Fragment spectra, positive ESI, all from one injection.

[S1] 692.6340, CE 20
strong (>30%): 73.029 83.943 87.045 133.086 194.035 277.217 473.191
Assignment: Ion formula probably C47H82NO2+. A better scan would help confirm this. Retention time: 87 s.

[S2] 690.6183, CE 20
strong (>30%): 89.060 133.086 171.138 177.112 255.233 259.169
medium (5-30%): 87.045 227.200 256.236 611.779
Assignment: Ion formula probably C47H80NO2+. A better scan would help confirm this. Estimated probability 0.73. Retention time: 88 s.
Ranked candidates for C47H76O2 [M+NH4]+: CCC=CCC=CCC=CCC=CCCCCCC(=O)OC1CCC2(C)C(=CCC3C2CCC2(C)C(C(C)CCC(C)C(C)C)CCC32)C1, p=0.23 | SE 29:1/18:4, CCC=CCC=CCC=CCC=CCCCCC(=O)OC1CCC2(C)C(=CCC3C2CCC2(C)C(C(C)CCC(CC)C(C)C)CCC32)C1, p=0.08 | something else, p=0.69
Fragment ions: 87.045: C4H7O2+ | 171.138: C10H19O2+ | 227.200: C14H27O2+ | 255.233: C16H31O2+ | 259.169: C17H23O2+

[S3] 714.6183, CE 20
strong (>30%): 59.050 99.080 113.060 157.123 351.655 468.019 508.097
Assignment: Tentatively the lipid CE 22:6 (C49H76O2, [M+NH4]+). A better scan would help confirm this. Estimated probability 0.67. Retention time: 88 s.
Fragment ions: 59.050: C3H7O+ | 99.080: C6H11O+ | 113.060: C6H9O2+

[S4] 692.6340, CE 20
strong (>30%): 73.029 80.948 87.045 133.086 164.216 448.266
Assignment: Ion formula probably C47H82NO2+. A better scan would help confirm this. Retention time: 89 s.

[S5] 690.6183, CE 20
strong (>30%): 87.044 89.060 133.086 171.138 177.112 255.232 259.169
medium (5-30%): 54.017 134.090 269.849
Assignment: Ion formula probably C47H80NO2+. A better scan would help confirm this. Estimated probability 0.73. Retention time: 89 s.
Ranked candidates for C47H76O2 [M+NH4]+: CCC=CCC=CCC=CCC=CCCCCCC(=O)OC1CCC2(C)C(=CCC3C2CCC2(C)C(C(C)CCC(C)C(C)C)CCC32)C1, p=0.23 | SE 29:1/18:4, CCC=CCC=CCC=CCC=CCCCCC(=O)OC1CCC2(C)C(=CCC3C2CCC2(C)C(C(C)CCC(CC)C(C)C)CCC32)C1, p=0.08 | something else, p=0.69
Fragment ions: 87.044: C4H7O2+ | 171.138: C10H19O2+ | 255.232: C16H31O2+ | 259.169: C17H23O2+

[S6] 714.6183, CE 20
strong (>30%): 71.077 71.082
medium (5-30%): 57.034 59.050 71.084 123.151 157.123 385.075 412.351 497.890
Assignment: Ion formula probably C49H80NO2+. A better scan would help confirm this. Some main peaks are unassigned, so the spectrum may be mixed. Retention time: 90 s.

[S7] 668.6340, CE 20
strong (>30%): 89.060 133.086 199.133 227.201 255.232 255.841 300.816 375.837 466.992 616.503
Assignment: Tentatively the lipid CE 18:1 (C45H78O2, [M+NH4]+). Some main peaks are unassigned, so the spectrum may be mixed. Retention time: 91 s.

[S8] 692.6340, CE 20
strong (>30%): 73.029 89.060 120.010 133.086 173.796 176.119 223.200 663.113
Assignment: Ion formula probably C47H82NO2+. A better scan would help confirm this. Some main peaks are unassigned, so the spectrum may be mixed. Retention time: 91 s.

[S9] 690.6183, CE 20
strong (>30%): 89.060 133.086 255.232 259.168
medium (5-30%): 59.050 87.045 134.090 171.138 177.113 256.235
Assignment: Ion formula probably C47H80NO2+. A better scan would help confirm this. Estimated probability 0.73. Retention time: 91 s.
Ranked candidates for C47H76O2 [M+NH4]+: CCC=CCC=CCC=CCC=CCCCCCC(=O)OC1CCC2(C)C(=CCC3C2CCC2(C)C(C(C)CCC(C)C(C)C)CCC32)C1, p=0.23 | SE 29:1/18:4, CCC=CCC=CCC=CCC=CCCCCC(=O)OC1CCC2(C)C(=CCC3C2CCC2(C)C(C(C)CCC(CC)C(C)C)CCC32)C1, p=0.08 | something else, p=0.69
Fragment ions: 59.050: C3H7O+ | 87.045: C4H7O2+ | 171.138: C10H19O2+ | 255.232: C16H31O2+ | 259.168: C17H23O2+

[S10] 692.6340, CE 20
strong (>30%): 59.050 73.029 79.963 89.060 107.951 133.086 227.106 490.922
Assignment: Ion formula probably C47H82NO2+. A better scan would help confirm this. Some main peaks are unassigned, so the spectrum may be mixed. Retention time: 93 s.

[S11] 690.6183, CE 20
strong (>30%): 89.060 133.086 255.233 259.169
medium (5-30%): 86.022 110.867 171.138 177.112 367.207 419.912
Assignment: Ion formula probably C47H80NO2+. A better scan would help confirm this. Estimated probability 0.73. Retention time: 93 s.
Ranked candidates for C47H76O2 [M+NH4]+: CCC=CCC=CCC=CCC=CCCCCCC(=O)OC1CCC2(C)C(=CCC3C2CCC2(C)C(C(C)CCC(C)C(C)C)CCC32)C1, p=0.23 | SE 29:1/18:4, CCC=CCC=CCC=CCC=CCCCCC(=O)OC1CCC2(C)C(=CCC3C2CCC2(C)C(C(C)CCC(CC)C(C)C)CCC32)C1, p=0.08 | something else, p=0.69
Fragment ions: 171.138: C10H19O2+ | 255.233: C16H31O2+ | 259.169: C17H23O2+

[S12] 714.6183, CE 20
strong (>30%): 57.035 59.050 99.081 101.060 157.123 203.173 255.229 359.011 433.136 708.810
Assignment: Tentatively the lipid CE 22:6 (C49H76O2, [M+NH4]+). A better scan would help confirm this. Estimated probability 0.67. Retention time: 94 s.
Fragment ions: 57.035: C3H5O+ | 59.050: C3H7O+ | 99.081: C6H11O+ | 101.060: C5H9O2+

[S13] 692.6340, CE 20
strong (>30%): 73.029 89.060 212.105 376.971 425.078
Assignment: Ion formula probably C47H82NO2+. A better scan would help confirm this. Estimated probability 0.72. Retention time: 95 s.
Fragment ions: 73.029: C3H5O2+

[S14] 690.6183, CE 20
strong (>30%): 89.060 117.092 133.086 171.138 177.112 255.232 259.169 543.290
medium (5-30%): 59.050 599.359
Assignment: Ion formula probably C47H80NO2+. A better scan would help confirm this. Estimated probability 0.73. Retention time: 95 s.
Ranked candidates for C47H76O2 [M+NH4]+: CCC=CCC=CCC=CCC=CCCCCCC(=O)OC1CCC2(C)C(=CCC3C2CCC2(C)C(C(C)CCC(C)C(C)C)CCC32)C1, p=0.23 | SE 29:1/18:4, CCC=CCC=CCC=CCC=CCCCCC(=O)OC1CCC2(C)C(=CCC3C2CCC2(C)C(C(C)CCC(CC)C(C)C)CCC32)C1, p=0.08 | something else, p=0.69
Fragment ions: 59.050: C3H7O+ | 117.092: C6H13O2+ | 171.138: C10H19O2+ | 255.232: C16H31O2+ | 259.169: C17H23O2+

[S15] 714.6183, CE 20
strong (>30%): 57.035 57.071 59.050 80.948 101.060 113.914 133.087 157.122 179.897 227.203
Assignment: Ion formula probably C47H81NNaO2+. This ion alone may not settle the call. Estimated probability 0.72. Retention time: 96 s.
Fragment ions: 57.035: C3H5O+ | 57.071: C4H9+ | 59.050: C3H7O+ | 101.060: C5H9O2+ | 227.203: C14H27O2+

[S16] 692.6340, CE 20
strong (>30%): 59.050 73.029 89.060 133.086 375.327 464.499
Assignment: Ion formula probably C47H82NO2+. Estimated probability 0.64. Retention time: 97 s.
Ranked candidates for C47H78O2 [M+NH4]+: CCCCCC=CCC=CCC=CCC=CCCCC(=O)OC1CCC2(C)C(CCC3C2CCC2(C)C(C(C)CCCC(C)C)CCC32)C1, p=0.09 | CCC=CCC=CCC=CCCCCCCCCC(=O)OC1CCC2(C)C(=CCC3C2CCC2(C)C(C(C)CCC(C)C(C)C)CCC32)C1, p=0.07 | CCCCCC=CCC=CCC=CCCCCC(=O)OC1CCC2(C)C(=CCC3C2CCC2(C)C(C(C)CCC(CC)C(C)C)CCC32)C1, p=0.05 | something else, p=0.79
Fragment ions: 59.050: C3H7O+ | 73.029: C3H5O2+ | 375.327: C25H43O2+

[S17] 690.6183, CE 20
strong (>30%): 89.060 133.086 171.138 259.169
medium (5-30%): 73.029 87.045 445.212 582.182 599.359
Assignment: Ion formula probably C47H80NO2+. Estimated probability 0.64. Retention time: 97 s.
Ranked candidates for C47H76O2 [M+NH4]+: CCC=CCC=CCC=CCC=CCCCCCC(=O)OC1CCC2(C)C(=CCC3C2CCC2(C)C(C(C)CCC(C)C(C)C)CCC32)C1, p=0.30 | SE 29:1/18:4, CCC=CCC=CCC=CCC=CCCCCC(=O)OC1CCC2(C)C(=CCC3C2CCC2(C)C(C(C)CCC(CC)C(C)C)CCC32)C1, p=0.11 | something else, p=0.59
Fragment ions: 73.029: C3H5O2+ | 87.045: C4H7O2+ | 171.138: C10H19O2+ | 259.169: C17H23O2+

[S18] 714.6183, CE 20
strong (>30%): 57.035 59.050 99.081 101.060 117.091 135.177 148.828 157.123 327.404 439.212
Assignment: Ion formula probably C47H81NNaO2+. This ion alone may not settle the call. Estimated probability 0.72. Retention time: 98 s.
Fragment ions: 57.035: C3H5O+ | 59.050: C3H7O+ | 99.081: C6H11O+ | 101.060: C5H9O2+ | 117.091: C6H13O2+

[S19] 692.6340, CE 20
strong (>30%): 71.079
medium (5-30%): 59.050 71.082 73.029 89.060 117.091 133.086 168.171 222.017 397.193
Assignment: Ion formula probably C47H82NO2+. A better scan would help confirm this. Some main peaks are unassigned, so the spectrum may be mixed. Retention time: 99 s.

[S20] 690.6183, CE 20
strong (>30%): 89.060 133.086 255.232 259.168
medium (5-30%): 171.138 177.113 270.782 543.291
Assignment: Ion formula probably C47H80NO2+. A better scan would help confirm this. Estimated probability 0.73. Retention time: 99 s.
Ranked candidates for C47H76O2 [M+NH4]+: CCC=CCC=CCC=CCC=CCCCCCC(=O)OC1CCC2(C)C(=CCC3C2CCC2(C)C(C(C)CCC(C)C(C)C)CCC32)C1, p=0.23 | SE 29:1/18:4, CCC=CCC=CCC=CCC=CCCCCC(=O)OC1CCC2(C)C(=CCC3C2CCC2(C)C(C(C)CCC(CC)C(C)C)CCC32)C1, p=0.08 | something else, p=0.69
Fragment ions: 171.138: C10H19O2+ | 255.232: C16H31O2+ | 259.168: C17H23O2+

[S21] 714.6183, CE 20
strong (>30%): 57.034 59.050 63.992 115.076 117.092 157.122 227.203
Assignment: Ion formula probably C47H81NNaO2+. This ion alone may not settle the call. Estimated probability 0.72. Retention time: 100 s.
Fragment ions: 57.034: C3H5O+ | 59.050: C3H7O+ | 115.076: C6H11O2+ | 117.092: C6H13O2+ | 227.203: C14H27O2+

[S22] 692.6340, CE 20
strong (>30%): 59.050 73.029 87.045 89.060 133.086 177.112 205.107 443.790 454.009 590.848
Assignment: Ion formula probably C47H82NO2+. Some main peaks are unassigned, so the spectrum may be mixed. Retention time: 101 s.

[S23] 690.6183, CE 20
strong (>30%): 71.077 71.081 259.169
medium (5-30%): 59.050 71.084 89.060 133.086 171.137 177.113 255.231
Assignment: Ion formula probably C47H80NO2+. A better scan would help confirm this. Some main peaks are unassigned, so the spectrum may be mixed. Retention time: 101 s.

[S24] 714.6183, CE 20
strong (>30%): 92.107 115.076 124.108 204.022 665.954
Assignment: Ion formula probably C47H81NNaO2+. This ion alone may not settle the call. Retention time: 102 s.

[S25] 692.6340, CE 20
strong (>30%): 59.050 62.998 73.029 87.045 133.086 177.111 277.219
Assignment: Ion formula probably C47H82NO2+. A better scan would help confirm this. Estimated probability 0.72. Retention time: 103 s.
Fragment ions: 59.050: C3H7O+ | 73.029: C3H5O2+ | 87.045: C4H7O2+ | 277.219: C18H29O2+

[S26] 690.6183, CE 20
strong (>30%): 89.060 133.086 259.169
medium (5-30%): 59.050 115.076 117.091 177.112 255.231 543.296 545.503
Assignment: Ion formula probably C47H80NO2+. A better scan would help confirm this. Estimated probability 0.73. Retention time: 103 s.
Ranked candidates for C47H76O2 [M+NH4]+: CCC=CCC=CCC=CCC=CCCCCCC(=O)OC1CCC2(C)C(=CCC3C2CCC2(C)C(C(C)CCC(C)C(C)C)CCC32)C1, p=0.23 | SE 29:1/18:4, CCC=CCC=CCC=CCC=CCCCCC(=O)OC1CCC2(C)C(=CCC3C2CCC2(C)C(C(C)CCC(CC)C(C)C)CCC32)C1, p=0.08 | something else, p=0.69
Fragment ions: 59.050: C3H7O+ | 115.076: C6H11O2+ | 117.091: C6H13O2+ | 255.231: C16H31O2+ | 259.169: C17H23O2+ | 545.503: C40H65+ (loss of C7H15NO2)

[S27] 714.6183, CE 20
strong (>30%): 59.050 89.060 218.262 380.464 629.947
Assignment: Ion formula probably C47H81NNaO2+. This ion alone may not settle the call. Some main peaks are unassigned, so the spectrum may be mixed. Retention time: 104 s.

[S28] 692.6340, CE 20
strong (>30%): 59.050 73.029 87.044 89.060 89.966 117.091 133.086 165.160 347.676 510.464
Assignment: Ion formula probably C47H82NO2+. A better scan would help confirm this. Estimated probability 0.71. Retention time: 104 s.
Fragment ions: 59.050: C3H7O+ | 73.029: C3H5O2+ | 87.044: C4H7O2+ | 117.091: C6H13O2+ | 510.464: C35H60NO+ (loss of C12H22O)

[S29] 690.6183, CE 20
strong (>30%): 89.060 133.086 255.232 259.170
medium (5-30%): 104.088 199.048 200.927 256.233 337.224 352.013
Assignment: Ion formula probably C47H80NO2+. A better scan would help confirm this. Retention time: 105 s.

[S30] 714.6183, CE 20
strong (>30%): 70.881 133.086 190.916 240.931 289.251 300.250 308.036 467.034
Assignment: Ion formula probably C47H81NNaO2+. This ion alone may not settle the call. Some main peaks are unassigned, so the spectrum may be mixed. Retention time: 105 s.

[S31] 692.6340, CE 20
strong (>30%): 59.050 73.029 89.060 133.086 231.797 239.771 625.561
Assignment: Ion formula probably C47H82NO2+. Retention time: 106 s.

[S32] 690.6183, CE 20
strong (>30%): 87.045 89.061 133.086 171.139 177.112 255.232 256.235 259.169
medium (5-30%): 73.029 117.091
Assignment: Ion formula probably C47H80NO2+. A better scan would help confirm this. Estimated probability 0.73. Retention time: 107 s.
Ranked candidates for C47H76O2 [M+NH4]+: CCC=CCC=CCC=CCC=CCCCCCC(=O)OC1CCC2(C)C(=CCC3C2CCC2(C)C(C(C)CCC(C)C(C)C)CCC32)C1, p=0.23 | SE 29:1/18:4, CCC=CCC=CCC=CCC=CCCCCC(=O)OC1CCC2(C)C(=CCC3C2CCC2(C)C(C(C)CCC(CC)C(C)C)CCC32)C1, p=0.08 | something else, p=0.69
Fragment ions: 73.029: C3H5O2+ | 87.045: C4H7O2+ | 117.091: C6H13O2+ | 171.139: C10H19O2+ | 255.232: C16H31O2+ | 259.169: C17H23O2+

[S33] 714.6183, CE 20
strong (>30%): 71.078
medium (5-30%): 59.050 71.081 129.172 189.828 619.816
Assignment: Ion formula probably C47H81NNaO2+. This ion alone may not settle the call. Some main peaks are unassigned, so the spectrum may be mixed. Retention time: 107 s.

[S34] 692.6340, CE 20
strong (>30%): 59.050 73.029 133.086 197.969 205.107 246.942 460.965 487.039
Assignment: Ion formula probably C47H82NO2+. A better scan would help confirm this. Some main peaks are unassigned, so the spectrum may be mixed. Retention time: 108 s.

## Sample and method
Species: Homo sapiens
MS platform: Thermo Q Exactive Plus Orbitrap
Material: adipose tissue
Clinical group: obese
Sample metadata: depot location: Subcutaneous
Dataset: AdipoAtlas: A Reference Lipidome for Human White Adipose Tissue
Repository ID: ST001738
